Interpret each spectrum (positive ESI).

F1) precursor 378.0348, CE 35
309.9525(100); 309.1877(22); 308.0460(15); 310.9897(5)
Reads as inorganic or metal-containing ion. A better scan would help confirm this. Estimated probability 0.78. tR 36.7 min.

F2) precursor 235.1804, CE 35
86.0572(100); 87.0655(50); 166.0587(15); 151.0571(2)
Ion formula probably C14H23N2O+. Much of the strong signal is not assigned to this ion. tR 36.7 min.

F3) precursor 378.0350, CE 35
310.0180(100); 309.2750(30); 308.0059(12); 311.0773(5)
Reads as inorganic or metal-containing ion. A better scan would help confirm this. Estimated probability 0.78. tR 36.7 min.

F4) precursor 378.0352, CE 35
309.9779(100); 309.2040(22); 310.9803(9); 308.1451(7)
Reads as inorganic or metal-containing ion. Estimated probability 0.65. tR 36.8 min.

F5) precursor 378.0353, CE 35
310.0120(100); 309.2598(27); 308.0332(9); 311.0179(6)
Reads as inorganic or metal-containing ion. A better scan would help confirm this. Estimated probability 0.78. tR 36.8 min.

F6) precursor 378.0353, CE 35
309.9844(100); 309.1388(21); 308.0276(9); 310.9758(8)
Reads as inorganic or metal-containing ion. A better scan would help confirm this. Estimated probability 0.78. tR 36.8 min.

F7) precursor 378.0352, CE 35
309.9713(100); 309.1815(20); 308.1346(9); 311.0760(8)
Reads as inorganic or metal-containing ion. A better scan would help confirm this. Estimated probability 0.78. tR 37.2 min.

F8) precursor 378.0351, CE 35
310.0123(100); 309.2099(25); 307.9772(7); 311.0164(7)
Reads as inorganic or metal-containing ion. A better scan would help confirm this. Estimated probability 0.78. tR 37.2 min.

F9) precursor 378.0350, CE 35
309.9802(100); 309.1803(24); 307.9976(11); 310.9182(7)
Reads as inorganic or metal-containing ion. A better scan would help confirm this. Estimated probability 0.78. tR 37.2 min.

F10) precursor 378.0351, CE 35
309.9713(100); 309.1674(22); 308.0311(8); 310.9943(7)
Reads as inorganic or metal-containing ion. A better scan would help confirm this. Estimated probability 0.78. tR 37.2 min.

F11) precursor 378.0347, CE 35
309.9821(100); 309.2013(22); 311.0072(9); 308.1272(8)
Reads as inorganic or metal-containing ion. A better scan would help confirm this. Estimated probability 0.78. tR 37.3 min.

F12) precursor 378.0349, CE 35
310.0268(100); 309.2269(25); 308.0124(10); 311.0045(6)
Reads as inorganic or metal-containing ion. A better scan would help confirm this. Estimated probability 0.78. tR 37.3 min.

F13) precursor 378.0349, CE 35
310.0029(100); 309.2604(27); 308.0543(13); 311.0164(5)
Reads as inorganic or metal-containing ion. A better scan would help confirm this. Estimated probability 0.78. tR 37.3 min.

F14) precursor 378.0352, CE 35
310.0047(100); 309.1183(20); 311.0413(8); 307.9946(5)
Reads as inorganic or metal-containing ion. A better scan would help confirm this. Estimated probability 0.78. tR 37.4 min.

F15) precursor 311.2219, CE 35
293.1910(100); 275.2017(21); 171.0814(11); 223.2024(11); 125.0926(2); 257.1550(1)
The ion is C18H31O4+. A better scan would help confirm this. Much of the strong signal is not assigned to this ion. tR 37.4 min.

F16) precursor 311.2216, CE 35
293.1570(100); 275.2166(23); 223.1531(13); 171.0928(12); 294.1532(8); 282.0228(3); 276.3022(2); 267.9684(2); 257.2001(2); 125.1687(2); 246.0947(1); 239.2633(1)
The ion is C18H31O4+. A better scan would help confirm this. Much of the strong signal is not assigned to this ion. tR 37.4 min.

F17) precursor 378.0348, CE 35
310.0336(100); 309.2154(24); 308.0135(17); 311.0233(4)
Reads as inorganic or metal-containing ion. A better scan would help confirm this. Estimated probability 0.78. tR 37.4 min.

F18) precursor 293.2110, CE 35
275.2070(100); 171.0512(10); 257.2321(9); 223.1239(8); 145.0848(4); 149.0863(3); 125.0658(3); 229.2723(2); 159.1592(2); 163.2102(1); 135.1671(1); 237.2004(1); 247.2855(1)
The ion is C18H29O3+. Another ion of the same compound would help confirm this. Much of the strong signal is not assigned to this ion. tR 37.4 min.

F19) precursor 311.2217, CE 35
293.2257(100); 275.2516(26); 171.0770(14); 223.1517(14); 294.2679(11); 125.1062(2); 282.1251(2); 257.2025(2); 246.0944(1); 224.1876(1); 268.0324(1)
The ion is C18H31O4+. A better scan would help confirm this. Much of the strong signal is not assigned to this ion. tR 37.4 min.

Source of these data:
Listed for the study as a whole: Jatropha curcas, blank sample
Acquired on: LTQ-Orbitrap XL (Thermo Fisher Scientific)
Sample: isolate: KDRI2022_SE15_JC0002; tissue: fruit; dev stage: stage 2; organism: Jatropha curcas
Data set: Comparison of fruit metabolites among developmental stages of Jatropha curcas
